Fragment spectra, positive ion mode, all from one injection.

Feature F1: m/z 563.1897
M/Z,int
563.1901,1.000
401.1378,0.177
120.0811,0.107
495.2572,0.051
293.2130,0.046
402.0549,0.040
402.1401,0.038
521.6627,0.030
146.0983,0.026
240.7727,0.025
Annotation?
Losses from the precursor: C6H10O5 to 401.1378. By mass alone: 120.0811 C8H10N+. No confident formula. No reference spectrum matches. Observed at 17.2 min.

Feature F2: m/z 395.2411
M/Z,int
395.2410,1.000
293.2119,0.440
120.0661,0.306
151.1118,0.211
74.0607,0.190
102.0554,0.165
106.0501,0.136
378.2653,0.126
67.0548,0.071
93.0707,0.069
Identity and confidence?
By mass alone: 120.0661 C4H10NO3+, 106.0501 C3H8NO3+, 102.0554 C4H8NO2+, 93.0707 C7H9+, 74.0607 C3H8NO+, 67.0548 C5H7+. No confident formula. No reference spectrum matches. Observed at 17.2 min.

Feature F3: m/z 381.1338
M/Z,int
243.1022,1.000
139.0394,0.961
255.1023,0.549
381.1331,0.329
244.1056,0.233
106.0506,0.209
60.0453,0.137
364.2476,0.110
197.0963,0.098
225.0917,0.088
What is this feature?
By mass alone: 139.0394 C7H7O3+, 106.0506 C3H8NO3+. No confident formula. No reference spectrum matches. Observed at 17.2 min.

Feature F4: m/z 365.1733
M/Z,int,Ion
365.1744,1.000,C18H30KO5+ precursor
106.0505,0.393,
90.0556,0.353,
137.0599,0.180,C8H9O2+
67.0549,0.158,C5H7+
107.0863,0.123,C8H11+
81.0705,0.121,C6H9+
93.0705,0.112,C7H9+
135.1173,0.109,C10H15+
277.2160,0.070,
Identity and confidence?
Ion C18H30KO5+, likely [M+K]+ of C18H30O5; structure open. This ion alone may not settle the call. Observed at 17.2 min.

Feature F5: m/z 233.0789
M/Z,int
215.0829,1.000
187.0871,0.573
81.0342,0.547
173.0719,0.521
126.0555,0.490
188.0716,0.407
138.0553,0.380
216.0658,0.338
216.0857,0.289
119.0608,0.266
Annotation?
Tentative composition C11H14NaO4+. This spectrum alone may not be enough to confirm it. Much of the strong signal is not assigned to this ion. Observed at 17.3 min.

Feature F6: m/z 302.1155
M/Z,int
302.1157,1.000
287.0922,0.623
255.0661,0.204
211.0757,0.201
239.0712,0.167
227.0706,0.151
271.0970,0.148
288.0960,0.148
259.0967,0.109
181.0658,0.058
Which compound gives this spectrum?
Likely metal adduct ion. Observed at 17.3 min.

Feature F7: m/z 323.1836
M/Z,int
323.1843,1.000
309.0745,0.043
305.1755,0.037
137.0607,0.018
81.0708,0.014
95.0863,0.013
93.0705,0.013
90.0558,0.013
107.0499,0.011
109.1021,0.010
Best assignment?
By mass alone: 109.1021 C8H13+, 107.0499 C7H7O+, 95.0863 C7H11+, 93.0705 C7H9+, 90.0558 C3H8NO2+, 81.0708 C6H9+. No confident formula. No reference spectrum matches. Observed at 17.3 min.

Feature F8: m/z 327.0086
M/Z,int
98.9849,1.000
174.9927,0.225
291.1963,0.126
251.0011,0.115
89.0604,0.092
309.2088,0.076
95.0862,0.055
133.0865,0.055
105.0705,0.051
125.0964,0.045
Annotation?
Tentative composition C9H19Cl3O4P+. Observed at 17.3 min.

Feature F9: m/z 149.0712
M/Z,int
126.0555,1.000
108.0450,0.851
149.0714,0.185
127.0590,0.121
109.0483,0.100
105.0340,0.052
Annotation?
Composition C8H9N2O+; not identified further. Observed at 17.3 min.

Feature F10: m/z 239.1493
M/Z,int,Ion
89.0605,1.000,C4H9O2+
133.0867,0.415,C6H13O3+
69.0708,0.298,C5H9+
95.0864,0.287,C7H11+
119.0861,0.216,C9H11+
81.0708,0.184,C6H9+
175.1490,0.172,
87.0447,0.166,C4H7O2+
221.1546,0.162,
67.0549,0.154,C5H7+
Best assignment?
Tentative composition C10H23O6+. Possibly formed in the source. Observed at 17.3 min.

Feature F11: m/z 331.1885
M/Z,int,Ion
331.1882,1.000,C18H28NaO4+ precursor
98.9847,0.130,
107.0494,0.070,C7H7O+
81.0705,0.022,C6H9+
173.9897,0.020,
97.1017,0.020,C7H13+
154.1661,0.019,
160.8975,0.019,
93.0702,0.018,C7H9+
137.1292,0.018,
Which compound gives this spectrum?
Tentative composition C18H28NaO4+. Observed at 17.3 min.

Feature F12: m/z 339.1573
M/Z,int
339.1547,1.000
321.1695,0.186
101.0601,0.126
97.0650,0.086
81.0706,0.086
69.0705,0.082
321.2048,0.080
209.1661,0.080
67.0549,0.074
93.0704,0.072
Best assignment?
By mass alone: 101.0601 C5H9O2+, 97.0650 C6H9O+, 93.0704 C7H9+, 81.0706 C6H9+, 69.0705 C5H9+, 67.0549 C5H7+. No confident formula. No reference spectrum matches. Observed at 17.3 min.

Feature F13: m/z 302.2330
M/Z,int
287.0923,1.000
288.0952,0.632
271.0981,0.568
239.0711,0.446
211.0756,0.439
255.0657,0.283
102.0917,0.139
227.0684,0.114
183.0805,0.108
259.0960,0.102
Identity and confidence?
By mass alone: 102.0917 C5H12NO+. No confident formula. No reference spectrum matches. Observed at 17.3 min.

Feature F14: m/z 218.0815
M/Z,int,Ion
218.0810,1.000,C12H12NO3+ precursor
105.0705,0.934,C8H9+
203.1440,0.470,
159.1171,0.240,
176.0714,0.240,C10H10NO2+ (loss of C2H2O)
200.1289,0.230,
82.9454,0.219,
201.1025,0.218,
95.0497,0.206,C6H7O+
200.0703,0.196,
Best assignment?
Ion C12H12NO3+, likely [M+H]+ of C12H11NO3; structure open. Observed at 17.3 min.

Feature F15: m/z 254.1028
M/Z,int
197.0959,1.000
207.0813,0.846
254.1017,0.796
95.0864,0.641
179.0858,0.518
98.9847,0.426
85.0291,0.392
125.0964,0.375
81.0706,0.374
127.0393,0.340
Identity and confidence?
By mass alone: 127.0393 C6H7O3+, 125.0964 C8H13O+, 95.0864 C7H11+, 85.0291 C4H5O2+, 81.0706 C6H9+. No confident formula. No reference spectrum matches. Observed at 17.3 min.

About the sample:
Species: Cyrtopodium glutiniferum
Acquired on: Q Exactive Plus
Preparation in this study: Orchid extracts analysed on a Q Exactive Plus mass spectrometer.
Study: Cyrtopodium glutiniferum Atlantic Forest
